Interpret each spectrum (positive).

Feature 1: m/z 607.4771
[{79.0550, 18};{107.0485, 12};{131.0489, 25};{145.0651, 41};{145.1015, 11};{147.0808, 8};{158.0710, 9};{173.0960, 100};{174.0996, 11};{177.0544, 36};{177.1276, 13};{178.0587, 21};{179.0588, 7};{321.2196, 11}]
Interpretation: Ion formula C40H63O4+; adduct and structure open. This scan alone may not settle the call. Eluted at 1074 s.
Fragment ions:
- 79.0550 C6H7+
- 107.0485 C7H7O+
- 131.0489 C9H7O+
- 145.0651 C10H9O+
- 145.1015 C11H13+
- 147.0808 C10H11O+
- 173.0960 C12H13O+
- 177.0544 C10H9O3+
- 177.1276 C12H17O+
- 321.2196 C23H29O+

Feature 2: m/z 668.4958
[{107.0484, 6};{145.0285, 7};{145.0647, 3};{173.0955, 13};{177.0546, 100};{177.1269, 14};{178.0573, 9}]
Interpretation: Ion formula probably C41H66NO6+. Eluted at 1080 s.
Fragment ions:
- 107.0484 C7H7O+
- 145.0285 C9H5O2+
- 173.0955 C12H13O+
- 177.0546 C10H9O3+
- 177.1269 C12H17O+

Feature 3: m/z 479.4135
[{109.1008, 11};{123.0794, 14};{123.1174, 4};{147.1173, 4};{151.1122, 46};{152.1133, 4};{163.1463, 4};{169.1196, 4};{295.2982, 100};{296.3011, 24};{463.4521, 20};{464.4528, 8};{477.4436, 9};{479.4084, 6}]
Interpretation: Ion formula probably C30H55O4+. Eluted at 1081 s.
Fragment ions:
- 109.1008 C8H13+
- 151.1122 C10H15O+
- 295.2982 C20H39O+ loss of C10H16O3
- 479.4084 C30H55O4+ precursor

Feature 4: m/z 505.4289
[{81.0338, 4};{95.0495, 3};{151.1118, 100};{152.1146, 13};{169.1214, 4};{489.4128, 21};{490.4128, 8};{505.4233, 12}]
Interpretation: Ranked ion formulas (unconfirmed): C32H57O4+ (score 0.70, explains 51%). The first would be C32H56O4 as [M+H]+. Under C32H57O4+: peaks explained: 169.1214 C10H17O2+, 151.1118 C10H15O+. Eluted at 1082 s.

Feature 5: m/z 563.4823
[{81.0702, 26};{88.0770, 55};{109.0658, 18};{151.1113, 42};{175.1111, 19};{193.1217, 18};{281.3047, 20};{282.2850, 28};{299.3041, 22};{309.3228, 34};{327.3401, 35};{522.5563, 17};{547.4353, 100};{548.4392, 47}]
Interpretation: Small ions: 81.0702 C6H9+. Eluted at 1083 s.

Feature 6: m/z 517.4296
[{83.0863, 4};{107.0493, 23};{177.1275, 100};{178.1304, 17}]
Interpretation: Ranked ion formulas (unconfirmed): C33H57O4+ (score 0.87, explains 69%). The first would be C33H56O4 as [M+H]+. Under C33H57O4+: assigned ions: 177.1275 C12H17O+, 107.0493 C7H7O+, 83.0863 C6H11+. Eluted at 1083 s.

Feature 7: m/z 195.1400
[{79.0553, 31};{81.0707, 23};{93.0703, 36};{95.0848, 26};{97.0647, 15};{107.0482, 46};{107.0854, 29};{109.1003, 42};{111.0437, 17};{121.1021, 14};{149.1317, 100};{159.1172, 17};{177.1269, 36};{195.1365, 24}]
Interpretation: C12H19O2+; most likely C12H18O2 as [M+H]+. No structure assigned. Eluted at 1086 s.
Fragment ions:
- 81.0707 C6H9+ loss of C6H10O2
- 93.0703 C7H9+ loss of C5H10O2
- 95.0848 C7H11+ loss of C5H8O2
- 97.0647 C6H9O+ loss of C6H10O
- 107.0482 C7H7O+ loss of C5H12O
- 107.0854 C8H11+ loss of C4H8O2
- 109.1003 C8H13+ loss of C4H6O2
- 111.0437 C6H7O2+ loss of C6H12
- 159.1172 C12H15+ loss of 2 H2O
- 177.1269 C12H17O+ loss of H2O
- 195.1365 C12H19O2+ precursor

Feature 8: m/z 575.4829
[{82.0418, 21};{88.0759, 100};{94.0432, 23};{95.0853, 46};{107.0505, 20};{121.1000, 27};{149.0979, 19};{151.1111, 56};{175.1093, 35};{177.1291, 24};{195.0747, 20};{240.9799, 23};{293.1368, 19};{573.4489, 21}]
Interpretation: Small ions: 95.0853 C7H11+, 88.0759 C4H10NO+. Eluted at 1087 s.

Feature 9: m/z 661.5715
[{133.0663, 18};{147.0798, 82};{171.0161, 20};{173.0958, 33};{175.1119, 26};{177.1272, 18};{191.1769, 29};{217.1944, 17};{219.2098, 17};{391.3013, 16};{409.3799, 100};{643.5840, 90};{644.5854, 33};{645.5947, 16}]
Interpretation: No confident match or formula. Eluted at 1088 s.

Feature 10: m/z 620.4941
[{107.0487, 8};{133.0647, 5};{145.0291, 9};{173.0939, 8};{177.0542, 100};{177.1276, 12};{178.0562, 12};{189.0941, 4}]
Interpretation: Ion formula probably C37H66NO6+. Eluted at 1088 s.
Fragment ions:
- 107.0487 C7H7O+
- 133.0647 C9H9O+
- 145.0291 C9H5O2+
- 177.0542 C10H9O3+
- 177.1276 C12H17O+

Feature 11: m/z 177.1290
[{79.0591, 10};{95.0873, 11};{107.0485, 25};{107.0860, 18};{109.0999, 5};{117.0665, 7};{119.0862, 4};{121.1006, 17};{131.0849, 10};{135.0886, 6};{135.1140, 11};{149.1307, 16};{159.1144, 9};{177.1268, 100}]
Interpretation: Ion formula C12H17O+; adduct and structure open. Eluted at 1088 s.

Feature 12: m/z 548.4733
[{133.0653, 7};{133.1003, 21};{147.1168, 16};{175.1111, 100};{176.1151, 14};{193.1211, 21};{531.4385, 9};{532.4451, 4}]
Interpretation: C34H62NO4+; most likely C34H58O4 as [M+NH4]+. No structure assigned. Eluted at 1089 s.
Fragment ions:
- 133.0653 C9H9O+
- 133.1003 C10H13+
- 175.1111 C12H15O+
- 531.4385 C34H59O4+ loss of NH3

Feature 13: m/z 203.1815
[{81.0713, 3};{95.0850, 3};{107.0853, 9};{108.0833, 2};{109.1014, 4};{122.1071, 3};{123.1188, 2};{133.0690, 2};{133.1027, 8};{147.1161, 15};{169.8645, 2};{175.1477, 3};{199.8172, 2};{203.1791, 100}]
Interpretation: C15H23+; most likely C15H24O as [M+H-H2O]+. No structure assigned. This scan alone may not settle the call. Eluted at 1091 s.
Fragment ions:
- 95.0850 C7H11+ loss of C8H12
- 107.0853 C8H11+ loss of C7H12
- 109.1014 C8H13+ loss of C7H10
- 175.1477 C13H19+ loss of C2H4
Ranked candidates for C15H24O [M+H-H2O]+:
- 7% CC1CCCC2(C)CC=C(C(C)(C)O)C=C12
- 3% Cyperol, C=C(C)C1CCC2(C)CCC(O)C(C)=C2C1
- 90% none of these

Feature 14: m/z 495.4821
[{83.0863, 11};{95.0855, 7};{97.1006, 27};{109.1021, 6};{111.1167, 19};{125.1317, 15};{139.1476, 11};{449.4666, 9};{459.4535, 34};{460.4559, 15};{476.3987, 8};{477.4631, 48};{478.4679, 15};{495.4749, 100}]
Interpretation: Ion formula probably C32H63O3+. This ion alone may not settle the call. Eluted at 1093 s.

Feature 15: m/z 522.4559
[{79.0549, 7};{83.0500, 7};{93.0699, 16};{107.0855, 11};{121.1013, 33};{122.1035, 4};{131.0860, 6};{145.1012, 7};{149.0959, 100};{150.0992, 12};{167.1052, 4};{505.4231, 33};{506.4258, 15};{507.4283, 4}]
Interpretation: C32H60NO4+; most likely C32H56O4 as [M+NH4]+. No structure assigned. Eluted at 1096 s.
Fragment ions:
- 79.0549 C6H7+
- 83.0500 C5H7O+
- 93.0699 C7H9+
- 107.0855 C8H11+
- 131.0860 C10H11+
- 145.1012 C11H13+
- 149.0959 C10H13O+
- 505.4231 C32H57O4+ loss of NH3

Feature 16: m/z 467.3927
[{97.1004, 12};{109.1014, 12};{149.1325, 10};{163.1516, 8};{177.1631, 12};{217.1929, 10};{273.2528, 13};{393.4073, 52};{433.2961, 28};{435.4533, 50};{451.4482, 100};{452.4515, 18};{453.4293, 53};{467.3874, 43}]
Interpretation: Ion formula C32H51O2+; adduct and structure open. This scan alone may not settle the call. Some main peaks are unassigned, so the spectrum may be mixed. Eluted at 1100 s.

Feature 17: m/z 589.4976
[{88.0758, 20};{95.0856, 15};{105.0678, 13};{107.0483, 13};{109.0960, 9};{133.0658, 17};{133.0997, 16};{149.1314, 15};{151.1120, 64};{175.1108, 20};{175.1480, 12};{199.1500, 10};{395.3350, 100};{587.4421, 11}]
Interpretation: Small ions: 151.1120 C10H15O+, 95.0856 C7H11+, 88.0758 C4H10NO+. Eluted at 1109 s.

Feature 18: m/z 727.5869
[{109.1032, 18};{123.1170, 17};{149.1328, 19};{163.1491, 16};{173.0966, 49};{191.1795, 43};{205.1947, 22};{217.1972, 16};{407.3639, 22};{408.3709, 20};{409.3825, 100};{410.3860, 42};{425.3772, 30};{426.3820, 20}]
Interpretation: No annotation. Eluted at 1117 s.

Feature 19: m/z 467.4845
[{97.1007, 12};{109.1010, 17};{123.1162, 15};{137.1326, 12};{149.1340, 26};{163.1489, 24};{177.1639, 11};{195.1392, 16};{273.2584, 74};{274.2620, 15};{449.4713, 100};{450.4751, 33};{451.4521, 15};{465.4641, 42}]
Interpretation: C31H63O2+; most likely C31H62O2 as [M+H]+. No structure assigned. This scan alone may not settle the call. Eluted at 1117 s.
Fragment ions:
- 97.1007 C7H13+
- 109.1010 C8H13+
- 137.1326 C10H17+
- 177.1639 C13H21+
- 449.4713 C31H61O+ loss of H2O
- 451.4521 C30H59O2+ loss of CH4

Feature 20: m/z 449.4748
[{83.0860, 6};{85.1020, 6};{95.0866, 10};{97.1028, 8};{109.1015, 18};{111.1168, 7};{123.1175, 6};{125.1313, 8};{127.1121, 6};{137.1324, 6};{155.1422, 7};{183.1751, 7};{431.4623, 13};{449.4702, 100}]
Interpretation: Ion formula probably C31H61O+. Eluted at 1119 s.
Fragment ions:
- 83.0860 C6H11+
- 85.1020 C6H13+
- 109.1015 C8H13+
- 111.1168 C8H15+
- 127.1121 C8H15O+
- 137.1324 C10H17+
- 155.1422 C10H19O+
- 183.1751 C12H23O+
- 431.4623 C31H59+ loss of H2O
- 449.4702 C31H61O+ precursor

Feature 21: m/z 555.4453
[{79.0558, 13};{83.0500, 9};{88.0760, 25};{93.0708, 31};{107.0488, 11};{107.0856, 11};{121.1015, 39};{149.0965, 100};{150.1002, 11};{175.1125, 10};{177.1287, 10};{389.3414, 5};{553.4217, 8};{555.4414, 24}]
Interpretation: Small ions: 149.0965 C10H13O+, 107.0856 C8H11+, 88.0760 C4H10NO+. Eluted at 1123 s.

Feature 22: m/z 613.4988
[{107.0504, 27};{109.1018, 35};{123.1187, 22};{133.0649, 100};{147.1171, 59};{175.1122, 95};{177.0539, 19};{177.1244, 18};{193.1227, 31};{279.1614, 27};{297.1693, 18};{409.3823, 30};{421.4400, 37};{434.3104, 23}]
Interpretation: Small ions: 109.1018 C8H13+. Eluted at 1123 s.

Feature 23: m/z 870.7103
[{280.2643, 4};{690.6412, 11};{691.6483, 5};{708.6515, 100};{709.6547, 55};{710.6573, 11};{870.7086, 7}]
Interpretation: C50H96NO10+; most likely C50H95NO10 as [M+H]+. No structure assigned. Eluted at 1126 s.
Fragment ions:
- 280.2643 C18H34NO+
- 690.6412 C44H84NO4+ loss of C6H12O6
- 708.6515 C44H86NO5+ loss of C6H10O5
- 870.7086 C50H96NO10+ precursor

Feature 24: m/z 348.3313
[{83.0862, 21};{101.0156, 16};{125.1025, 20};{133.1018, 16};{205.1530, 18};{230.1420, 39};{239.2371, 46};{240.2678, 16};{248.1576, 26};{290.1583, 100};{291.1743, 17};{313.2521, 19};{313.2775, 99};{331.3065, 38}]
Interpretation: Small ions: 133.1018 C10H13+, 83.0862 C6H11+. Eluted at 1128 s.

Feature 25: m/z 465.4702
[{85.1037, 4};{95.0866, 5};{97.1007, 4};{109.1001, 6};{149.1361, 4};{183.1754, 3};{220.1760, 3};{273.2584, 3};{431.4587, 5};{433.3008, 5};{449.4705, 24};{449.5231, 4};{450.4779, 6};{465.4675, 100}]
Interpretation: Ion formula C31H61O2+; adduct and structure open. This ion alone may not settle the call. Eluted at 1130 s.

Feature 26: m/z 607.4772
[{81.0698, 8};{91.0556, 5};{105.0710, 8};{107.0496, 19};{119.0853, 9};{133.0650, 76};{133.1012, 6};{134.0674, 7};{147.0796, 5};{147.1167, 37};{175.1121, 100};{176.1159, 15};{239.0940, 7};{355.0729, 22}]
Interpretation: Small ions: 133.1012 C10H13+, 119.0853 C9H11+, 107.0496 C7H7O+, 81.0698 C6H9+. Eluted at 1133 s.

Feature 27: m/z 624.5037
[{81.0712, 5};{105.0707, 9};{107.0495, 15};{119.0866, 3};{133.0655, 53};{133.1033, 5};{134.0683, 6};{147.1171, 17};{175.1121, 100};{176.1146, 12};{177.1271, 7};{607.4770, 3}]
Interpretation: Ion formula probably C40H66NO4+. Eluted at 1133 s.
Fragment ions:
- 105.0707 C8H9+
- 107.0495 C7H7O+
- 133.0655 C9H9O+
- 175.1121 C12H15O+
- 177.1271 C12H17O+

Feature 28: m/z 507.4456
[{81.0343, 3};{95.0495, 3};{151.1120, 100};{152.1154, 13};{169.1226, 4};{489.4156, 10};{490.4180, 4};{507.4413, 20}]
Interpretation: Ion formula probably C32H59O4+. This ion alone may not settle the call. Eluted at 1140 s.
Fragment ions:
- 151.1120 C10H15O+
- 507.4413 C32H59O4+ precursor

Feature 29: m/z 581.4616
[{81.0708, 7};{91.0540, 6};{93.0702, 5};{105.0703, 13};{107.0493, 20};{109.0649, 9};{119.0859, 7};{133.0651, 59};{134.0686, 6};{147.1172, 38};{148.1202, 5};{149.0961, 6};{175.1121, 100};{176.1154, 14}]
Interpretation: Small ions: 149.0961 C10H13O+, 119.0859 C9H11+, 109.0649 C7H9O+, 107.0493 C7H7O+, 105.0703 C8H9+, 93.0702 C7H9+, 91.0540 C7H7+. Eluted at 1141 s.

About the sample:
Organism: Euphorbia hyssopifolia
Mass spectrometer: Maxis II q-TOF
Study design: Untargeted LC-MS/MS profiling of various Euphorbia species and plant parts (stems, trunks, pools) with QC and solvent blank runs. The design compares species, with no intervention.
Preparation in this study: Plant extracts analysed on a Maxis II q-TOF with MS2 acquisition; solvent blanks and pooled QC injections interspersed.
Sample: material: stem
Title: Various plant parts
Accession: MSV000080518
